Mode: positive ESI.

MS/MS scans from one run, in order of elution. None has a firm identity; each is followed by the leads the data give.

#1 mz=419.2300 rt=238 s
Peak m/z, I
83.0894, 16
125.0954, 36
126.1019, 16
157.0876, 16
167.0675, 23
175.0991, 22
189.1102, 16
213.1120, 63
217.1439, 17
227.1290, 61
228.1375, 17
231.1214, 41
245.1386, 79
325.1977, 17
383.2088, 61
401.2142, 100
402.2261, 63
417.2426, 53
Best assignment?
Best ion formula, uncertain: C21H31N4O5+. A better scan would help confirm this.
Peak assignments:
- m/z 125.0954 C8H13O+
- m/z 126.1019 C6H12N3+
- m/z 157.0876 C11H11N+•
- m/z 175.0991 C11H13NO+•
- m/z 213.1120 C11H17O4+
- m/z 227.1290 C13H15N4+
- m/z 228.1375 C15H18NO+
- m/z 231.1214 C11H19O5+
- m/z 325.1977 C16H27N3O4+•
- m/z 383.2088 C21H27N4O3+ (2 H2O lost)
- m/z 402.2261 C21H30N4O4+•

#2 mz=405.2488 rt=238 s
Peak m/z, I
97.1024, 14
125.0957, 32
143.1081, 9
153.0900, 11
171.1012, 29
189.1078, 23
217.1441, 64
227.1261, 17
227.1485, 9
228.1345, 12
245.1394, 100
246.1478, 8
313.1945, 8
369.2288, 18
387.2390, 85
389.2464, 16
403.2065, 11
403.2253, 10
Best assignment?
Best ion formula, uncertain: C20H37O8+. A better scan would help confirm this.

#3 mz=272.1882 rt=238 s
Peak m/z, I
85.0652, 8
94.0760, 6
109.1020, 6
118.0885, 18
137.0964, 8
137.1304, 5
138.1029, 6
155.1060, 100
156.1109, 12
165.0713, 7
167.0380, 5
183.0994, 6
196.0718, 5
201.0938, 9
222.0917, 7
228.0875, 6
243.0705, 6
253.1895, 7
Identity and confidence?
Unassigned.

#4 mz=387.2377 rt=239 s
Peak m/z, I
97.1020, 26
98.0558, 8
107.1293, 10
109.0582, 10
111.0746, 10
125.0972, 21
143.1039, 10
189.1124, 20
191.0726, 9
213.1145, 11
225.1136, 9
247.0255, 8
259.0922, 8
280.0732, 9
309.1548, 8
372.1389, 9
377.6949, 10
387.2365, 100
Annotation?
Best ion formula, uncertain: C20H35O7+. A better scan would help confirm this.

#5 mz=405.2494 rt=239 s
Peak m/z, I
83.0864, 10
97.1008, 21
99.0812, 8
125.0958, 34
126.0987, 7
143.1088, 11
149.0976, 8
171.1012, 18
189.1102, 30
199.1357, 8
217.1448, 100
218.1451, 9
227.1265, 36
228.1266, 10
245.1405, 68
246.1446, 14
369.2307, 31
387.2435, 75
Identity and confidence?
Best ion formula, uncertain: C20H37O8+. A better scan would help confirm this.

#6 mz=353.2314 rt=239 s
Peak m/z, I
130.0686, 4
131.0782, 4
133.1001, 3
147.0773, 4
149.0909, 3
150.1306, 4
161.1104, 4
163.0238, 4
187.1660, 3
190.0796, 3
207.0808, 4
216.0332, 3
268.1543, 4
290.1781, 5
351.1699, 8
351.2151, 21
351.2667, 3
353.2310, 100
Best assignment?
Best ion formula, uncertain: C20H33O5+.

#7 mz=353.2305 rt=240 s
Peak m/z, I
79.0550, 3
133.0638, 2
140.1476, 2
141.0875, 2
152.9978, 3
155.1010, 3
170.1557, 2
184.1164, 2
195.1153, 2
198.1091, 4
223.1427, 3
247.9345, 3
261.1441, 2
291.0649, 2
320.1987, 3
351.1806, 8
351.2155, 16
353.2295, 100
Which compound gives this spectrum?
Best ion formula, uncertain: C20H33O5+. A better scan would help confirm this.

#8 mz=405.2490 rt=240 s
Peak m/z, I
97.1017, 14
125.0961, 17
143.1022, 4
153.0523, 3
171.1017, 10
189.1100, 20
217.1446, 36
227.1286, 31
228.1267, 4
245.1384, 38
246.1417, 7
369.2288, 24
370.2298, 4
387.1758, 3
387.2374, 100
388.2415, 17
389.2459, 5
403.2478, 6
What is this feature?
Best ion formula, uncertain: C20H37O8+. A better scan would help confirm this.
Peak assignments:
- m/z 97.1017 C7H13+
- m/z 125.0961 C8H13O+
- m/z 171.1017 C9H15O3+
- m/z 245.1384 C12H21O5+
- m/z 387.2374 C20H35O7+ (H2O lost)

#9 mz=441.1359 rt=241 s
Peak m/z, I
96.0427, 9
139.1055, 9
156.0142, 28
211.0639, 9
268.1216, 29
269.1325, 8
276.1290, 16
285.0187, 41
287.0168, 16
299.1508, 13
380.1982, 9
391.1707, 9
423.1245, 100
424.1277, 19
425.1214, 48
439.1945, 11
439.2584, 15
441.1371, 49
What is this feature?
Mass differences fit H2O to 423.1245.

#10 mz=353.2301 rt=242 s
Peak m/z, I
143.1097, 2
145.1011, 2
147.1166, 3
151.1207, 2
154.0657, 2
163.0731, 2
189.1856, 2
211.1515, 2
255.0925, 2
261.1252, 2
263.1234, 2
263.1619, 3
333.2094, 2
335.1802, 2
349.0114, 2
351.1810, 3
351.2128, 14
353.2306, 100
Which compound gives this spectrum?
Best ion formula, uncertain: C20H33O5+. A better scan would help confirm this.

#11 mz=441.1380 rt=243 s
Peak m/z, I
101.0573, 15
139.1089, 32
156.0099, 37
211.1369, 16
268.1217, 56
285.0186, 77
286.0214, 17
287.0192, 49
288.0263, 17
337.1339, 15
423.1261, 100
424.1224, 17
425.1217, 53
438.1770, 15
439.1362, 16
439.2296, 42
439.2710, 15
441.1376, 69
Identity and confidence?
Best ion formula, uncertain: C22H22FN4O3S+. A better scan would help confirm this.
Peak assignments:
- m/z 268.1217 C13H17FN2O3+•
- m/z 285.0186 C13H7N3O3S+•
- m/z 423.1261 C22H20FN4O2S+ (H2O lost)
- m/z 441.1376 precursor

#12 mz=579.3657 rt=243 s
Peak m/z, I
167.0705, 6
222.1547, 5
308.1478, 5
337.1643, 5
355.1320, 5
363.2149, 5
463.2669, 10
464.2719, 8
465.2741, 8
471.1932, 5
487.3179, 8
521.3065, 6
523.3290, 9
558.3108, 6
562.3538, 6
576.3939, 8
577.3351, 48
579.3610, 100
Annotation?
By mass alone: 167.0705 C9H11O3+.

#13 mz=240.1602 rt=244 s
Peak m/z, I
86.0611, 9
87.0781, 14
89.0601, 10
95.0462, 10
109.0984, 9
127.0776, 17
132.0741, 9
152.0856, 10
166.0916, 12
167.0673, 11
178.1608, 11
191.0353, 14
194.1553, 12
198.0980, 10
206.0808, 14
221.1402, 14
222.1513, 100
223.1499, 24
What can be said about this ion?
Mass differences fit CH2O2 to 194.1553. By mass alone: 89.0601 C4H9O2+.

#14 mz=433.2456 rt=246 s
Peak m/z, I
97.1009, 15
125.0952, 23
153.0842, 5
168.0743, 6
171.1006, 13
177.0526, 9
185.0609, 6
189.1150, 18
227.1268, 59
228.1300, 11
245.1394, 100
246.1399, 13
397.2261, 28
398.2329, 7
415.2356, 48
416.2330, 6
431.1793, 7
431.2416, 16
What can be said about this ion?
Mass differences fit H2O to 415.2356. By mass alone: 97.1009 C7H13+.

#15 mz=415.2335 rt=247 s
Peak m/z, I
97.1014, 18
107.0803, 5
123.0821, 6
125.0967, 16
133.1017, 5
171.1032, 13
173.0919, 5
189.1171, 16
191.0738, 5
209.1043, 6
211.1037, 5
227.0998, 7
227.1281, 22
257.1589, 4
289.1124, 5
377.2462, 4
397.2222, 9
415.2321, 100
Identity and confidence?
Best ion formula, uncertain: C22H31N4O4+.
Peak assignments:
- m/z 97.1014 C7H13+
- m/z 125.0967 C8H13O+
- m/z 133.1017 C10H13+
- m/z 171.1032 C12H13N+•
- m/z 173.0919 C7H13N2O3+
- m/z 209.1043 C11H15NO3+•
- m/z 397.2222 C22H29N4O3+ (H2O lost)
- m/z 415.2321 precursor

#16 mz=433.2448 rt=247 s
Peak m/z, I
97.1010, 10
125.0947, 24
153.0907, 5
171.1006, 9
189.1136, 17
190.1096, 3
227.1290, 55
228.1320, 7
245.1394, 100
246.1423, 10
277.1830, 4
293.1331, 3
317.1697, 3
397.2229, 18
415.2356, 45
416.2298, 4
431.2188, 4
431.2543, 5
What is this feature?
Best ion formula, uncertain: C21H37O9+. A better scan would help confirm this.

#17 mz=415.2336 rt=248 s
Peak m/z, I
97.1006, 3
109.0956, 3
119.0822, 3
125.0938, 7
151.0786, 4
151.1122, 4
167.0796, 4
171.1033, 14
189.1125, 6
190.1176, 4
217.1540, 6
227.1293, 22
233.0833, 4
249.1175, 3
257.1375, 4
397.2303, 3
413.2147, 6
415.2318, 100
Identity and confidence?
Best ion formula, uncertain: C21H35O8+. A better scan would help confirm this.

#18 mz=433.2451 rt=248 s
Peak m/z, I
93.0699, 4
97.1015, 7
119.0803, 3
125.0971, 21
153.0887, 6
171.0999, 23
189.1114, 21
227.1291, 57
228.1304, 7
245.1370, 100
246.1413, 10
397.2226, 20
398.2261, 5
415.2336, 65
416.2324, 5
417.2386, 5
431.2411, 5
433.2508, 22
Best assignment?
Best ion formula, uncertain: C21H37O9+. A better scan would help confirm this.
Peak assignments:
- m/z 97.1015 C7H13+
- m/z 189.1114 C9H17O4+
- m/z 245.1370 C12H21O5+
- m/z 397.2226 C21H33O7+ (2 H2O lost)
- m/z 415.2336 C21H35O8+ (H2O lost)

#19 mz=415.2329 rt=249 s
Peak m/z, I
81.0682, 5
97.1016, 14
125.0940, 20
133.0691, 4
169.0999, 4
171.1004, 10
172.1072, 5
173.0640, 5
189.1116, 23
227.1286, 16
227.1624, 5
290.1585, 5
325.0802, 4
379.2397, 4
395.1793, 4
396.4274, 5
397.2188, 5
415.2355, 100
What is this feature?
By mass alone: 172.1072 C7H14N3O2+, 97.1016 C7H13+.

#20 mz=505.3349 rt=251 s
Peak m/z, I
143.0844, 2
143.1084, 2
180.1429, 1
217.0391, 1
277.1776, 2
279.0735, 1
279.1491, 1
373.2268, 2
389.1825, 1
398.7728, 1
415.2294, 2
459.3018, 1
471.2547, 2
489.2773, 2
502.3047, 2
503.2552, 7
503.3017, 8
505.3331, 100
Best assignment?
Composition C24H50NaO9+; not identified further. Another ion of the same compound would help confirm this.

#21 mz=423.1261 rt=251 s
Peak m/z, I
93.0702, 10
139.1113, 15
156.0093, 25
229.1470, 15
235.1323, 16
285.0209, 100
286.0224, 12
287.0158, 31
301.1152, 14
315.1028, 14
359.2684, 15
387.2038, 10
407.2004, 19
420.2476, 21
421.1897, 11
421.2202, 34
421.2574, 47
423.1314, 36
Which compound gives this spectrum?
By mass alone: 139.1113 C9H15O+, 93.0702 C7H9+.

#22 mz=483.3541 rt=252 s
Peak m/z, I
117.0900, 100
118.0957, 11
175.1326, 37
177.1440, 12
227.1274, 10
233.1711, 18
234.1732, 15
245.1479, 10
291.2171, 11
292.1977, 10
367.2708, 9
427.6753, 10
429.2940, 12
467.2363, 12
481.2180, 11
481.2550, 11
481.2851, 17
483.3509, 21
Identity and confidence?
Tentatively PPG (8), CC(O)COC(C)COC(C)COC(C)COC(C)COC(C)COC(C)COC(C)CO (C24H50O9, [M+H]+). Likely class: Organooxygen compounds.
Peak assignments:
- m/z 117.0900 C6H13O2+
- m/z 175.1326 C9H19O3+
- m/z 227.1274 C12H19O4+
- m/z 291.2171 C15H31O5+
- m/z 483.3509 precursor
Candidates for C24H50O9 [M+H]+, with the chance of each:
- PPG (8), CC(O)COC(C)COC(C)COC(C)COC(C)COC(C)COC(C)COC(C)CO: 0.60
- something else: 0.40

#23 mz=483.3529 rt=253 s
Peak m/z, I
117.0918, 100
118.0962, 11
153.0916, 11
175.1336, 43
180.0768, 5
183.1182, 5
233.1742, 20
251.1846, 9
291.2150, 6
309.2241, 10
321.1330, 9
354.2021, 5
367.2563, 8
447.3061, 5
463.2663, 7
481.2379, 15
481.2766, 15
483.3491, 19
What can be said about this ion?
Composition C24H51O9+; not identified further.

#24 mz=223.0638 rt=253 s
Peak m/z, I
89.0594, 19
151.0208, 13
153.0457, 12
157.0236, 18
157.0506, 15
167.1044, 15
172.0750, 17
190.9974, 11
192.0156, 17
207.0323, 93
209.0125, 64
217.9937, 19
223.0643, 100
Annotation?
Likely siloxane background ion. A better scan would help confirm this.

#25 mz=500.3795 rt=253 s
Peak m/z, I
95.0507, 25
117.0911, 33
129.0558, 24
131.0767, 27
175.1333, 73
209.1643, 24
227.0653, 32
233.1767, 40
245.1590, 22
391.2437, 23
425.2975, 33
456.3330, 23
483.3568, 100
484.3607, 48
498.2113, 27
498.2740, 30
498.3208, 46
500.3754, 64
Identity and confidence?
Best ion formula, uncertain: C24H54NO9+. A better scan would help confirm this.
